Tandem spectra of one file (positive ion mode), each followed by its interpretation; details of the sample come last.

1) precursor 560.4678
105.0694 10.9 C8H9+
109.1016 15.3 C8H13+
119.0859 47.2 C9H11+
121.1011 14.8 C9H13+
123.0808 19.0 C8H11O+
123.1157 8.3
133.1008 100.0 C10H13+
135.1160 10.8 C10H15+
145.0990 9.1
147.1166 21.3 C11H15+
149.0958 9.8 C10H13O+
149.1320 10.5 C11H17+
161.1311 10.9
163.1470 8.2
175.1492 10.3
187.1484 14.4 C14H19+
205.1577 18.7 C14H21O+
233.1528 13.8 C15H21O2+
280.2057 8.4 C20H26N+
428.2955 13.2
557.4565 35.4
558.4589 29.1
Assignment: Best ion formula, uncertain: C35H62NO4+. Confidence 0.55. tR 11.0 min.

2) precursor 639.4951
133.1015 6.6 C10H13+
135.1164 5.6 C10H15+
149.1348 6.2
261.2184 5.5
279.2292 5.4
311.3013 9.0
317.2110 15.8 C20H29O3+
323.1968 22.5 C17H27N2O4+
323.2968 9.3
325.2114 63.4 C17H29N2O4+
326.2162 13.6
327.2279 27.4 C17H31N2O4+
356.2970 6.7
357.2408 5.3
636.4650 8.1
636.5418 7.6
637.4750 14.3
639.4944 100.0 C36H67N2O7+ precursor
Assignment: Best ion formula, uncertain: C36H67N2O7+. Confidence 0.55. tR 11.6 min.

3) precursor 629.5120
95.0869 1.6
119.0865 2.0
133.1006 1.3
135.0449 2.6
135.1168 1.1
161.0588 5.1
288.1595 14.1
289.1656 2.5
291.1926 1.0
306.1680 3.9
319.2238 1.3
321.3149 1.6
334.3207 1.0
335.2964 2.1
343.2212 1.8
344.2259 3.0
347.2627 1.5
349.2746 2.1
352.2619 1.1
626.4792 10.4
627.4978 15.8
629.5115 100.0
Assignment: By mass alone: 135.1168 C10H15+, 133.1006 C10H13+. tR 11.3 min.

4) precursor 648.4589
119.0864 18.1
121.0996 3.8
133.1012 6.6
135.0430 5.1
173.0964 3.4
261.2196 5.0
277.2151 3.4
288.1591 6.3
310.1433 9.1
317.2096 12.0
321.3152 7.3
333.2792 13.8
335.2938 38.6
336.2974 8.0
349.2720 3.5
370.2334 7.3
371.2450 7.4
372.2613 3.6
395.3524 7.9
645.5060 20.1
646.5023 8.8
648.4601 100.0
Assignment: By mass alone: 133.1012 C10H13+. tR 11.3 min.

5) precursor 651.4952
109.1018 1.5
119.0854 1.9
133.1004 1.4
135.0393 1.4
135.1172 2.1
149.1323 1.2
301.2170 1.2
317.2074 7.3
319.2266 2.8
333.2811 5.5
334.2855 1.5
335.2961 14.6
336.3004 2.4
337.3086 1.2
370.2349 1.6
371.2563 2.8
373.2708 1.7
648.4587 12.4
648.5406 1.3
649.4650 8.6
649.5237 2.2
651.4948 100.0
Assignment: By mass alone: 149.1323 C11H17+, 135.1172 C10H15+, 119.0854 C9H11+. tR 11.3 min.

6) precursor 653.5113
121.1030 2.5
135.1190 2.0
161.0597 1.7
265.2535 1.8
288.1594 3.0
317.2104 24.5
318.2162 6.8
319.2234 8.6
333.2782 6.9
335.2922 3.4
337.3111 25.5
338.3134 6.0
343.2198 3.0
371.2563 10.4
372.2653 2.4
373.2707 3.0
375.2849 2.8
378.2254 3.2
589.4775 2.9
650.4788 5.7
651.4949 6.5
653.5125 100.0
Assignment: Not annotated. tR 11.9 min.

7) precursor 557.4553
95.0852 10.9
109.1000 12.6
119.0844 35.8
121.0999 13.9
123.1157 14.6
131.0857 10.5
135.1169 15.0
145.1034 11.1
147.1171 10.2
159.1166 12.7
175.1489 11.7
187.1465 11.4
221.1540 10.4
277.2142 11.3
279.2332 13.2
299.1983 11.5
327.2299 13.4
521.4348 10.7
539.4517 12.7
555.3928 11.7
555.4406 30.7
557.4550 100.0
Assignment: Losses from the precursor: 2 H2O to 521.4348. By mass alone: 159.1166 C12H15+, 147.1171 C11H15+, 135.1169 C10H15+, 131.0857 C10H11+, 95.0852 C7H11+. tR 11.1 min.

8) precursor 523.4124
109.1016 10.4 C8H13+
119.0862 12.5 C9H11+
121.1035 1.9
133.1043 2.7
201.1133 3.1
203.1786 1.7
216.1366 4.5
219.1748 2.5
239.1397 25.0 C15H20NaO+
240.1425 3.3
241.1559 75.2 C15H22NaO+
242.1606 14.1
243.1702 3.5
244.1166 3.3
244.1709 1.8
319.2227 4.8
520.3911 1.6
521.3969 65.1
523.4126 100.0 C33H56NaO3+ precursor
Assignment: Ion C33H56NaO3+, likely [M+Na]+ of C33H56O3; structure open. Confidence 0.89. tR 11.0 min.

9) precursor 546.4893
83.0489 5.8 C5H7O+
93.0706 4.0
119.0850 3.2
120.0890 2.9
121.0779 3.6
121.1011 100.0 C9H13+
122.1037 12.9
133.0990 2.5
219.1736 31.8 C15H23O+
220.1790 3.7
226.2524 6.8 C15H32N+
268.2640 17.4 C17H34NO+
269.2672 4.6
286.2702 3.2
494.0089 3.6
543.3823 9.9
543.4440 4.7
544.4121 37.3
Assignment: [M+H]+ of C35H63NO3; a weak lead is CCCCCCCCCCCCCCCCCCCCCCCCCCC(=O)NCCc1ccc(O)c(O)c1 or something close to it. A better scan would help confirm this. Confidence 0.63. tR 11.3 min.
Ranked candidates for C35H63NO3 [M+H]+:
  CCCCCCCCCCCCCCCCCCCCCCCCCCC(=O)NCCc1ccc(O)c(O)c1, p=63%
  something else, p=37%

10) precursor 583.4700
105.0697 3.0
109.1003 4.6 C8H13+
119.0865 4.4
133.1010 11.1 C10H13+
135.1153 3.0
137.1299 3.4
149.1323 3.4
209.1530 3.2
280.2382 4.6
285.2459 3.7
301.1617 3.9
301.2134 100.0 C18H30NaO2+
302.2163 18.3
303.2276 8.1
304.2636 14.3
305.2473 6.8 C20H33O2+
308.2991 3.5
327.2266 8.0
558.0069 9.3
580.5219 2.9
581.4473 8.9
583.4705 11.7 C36H64NaO4+ precursor
Assignment: Best ion formula, uncertain: C36H64NaO4+. Confidence 0.80. tR 11.5 min.

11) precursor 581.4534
97.1018 7.0 C7H13+
109.1019 8.2 C8H13+
121.1002 6.5 C9H13+
123.1168 7.4 C9H15+
133.1006 4.9 C10H13+
147.1180 8.3
155.1431 11.8 C10H19O+
161.1312 5.9
263.2368 6.8 C18H31O+
265.2544 5.6
279.2336 15.1
280.2061 14.0
281.2459 8.8 C16H34NaO2+
299.2573 8.8 C18H35O3+
301.2133 100.0 C18H30NaO2+
302.2179 17.3
303.2304 31.1 C18H32NaO2+
304.2353 6.1
558.0161 12.8
579.4015 5.0
579.4437 8.7
581.4526 7.3 C36H62NaO4+ precursor
Assignment: Best ion formula, uncertain: C36H62NaO4+. This spectrum alone may not be enough to confirm it. Confidence 0.54. tR 11.1 min.
Ranked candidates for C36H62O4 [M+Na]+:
  FAHFA 18:2/18:2, CCCCCC=CCC=CCCCCCCCC(=O)OC(C=CCC=CCCCCC)CCCCCCC(=O)O, p=10%
  CCCCCC=CCC=CCCCCCCCC(=O)OC(C=CC=CCCCCCCCC(=O)O)CCCCC, p=5%
  something else, p=85%

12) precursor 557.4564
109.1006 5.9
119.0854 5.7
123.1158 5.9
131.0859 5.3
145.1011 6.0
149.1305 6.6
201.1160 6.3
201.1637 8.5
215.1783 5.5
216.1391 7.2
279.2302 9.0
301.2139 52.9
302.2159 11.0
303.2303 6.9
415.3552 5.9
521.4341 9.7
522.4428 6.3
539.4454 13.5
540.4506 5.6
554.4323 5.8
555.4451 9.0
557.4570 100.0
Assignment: Best ion formula, uncertain: C36H61O4+. tR 11.5 min.

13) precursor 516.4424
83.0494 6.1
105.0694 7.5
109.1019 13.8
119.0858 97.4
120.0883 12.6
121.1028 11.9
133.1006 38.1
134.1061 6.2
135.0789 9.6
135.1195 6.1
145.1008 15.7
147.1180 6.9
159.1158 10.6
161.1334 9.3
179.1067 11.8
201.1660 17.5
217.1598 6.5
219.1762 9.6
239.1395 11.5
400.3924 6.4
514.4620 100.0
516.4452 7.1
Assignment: By mass alone: 145.1008 C11H13+, 133.1006 C10H13+, 119.0858 C9H11+, 105.0694 C8H9+, 83.0494 C5H7O+. tR 11.1 min.

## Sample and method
Source given for the study: food metagenome
Acquired on: maXis
Extract: ethanol-water
Material: food
Method: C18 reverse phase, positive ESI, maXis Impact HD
Dataset: GFOP - Food - Plate1-26;28
Accession: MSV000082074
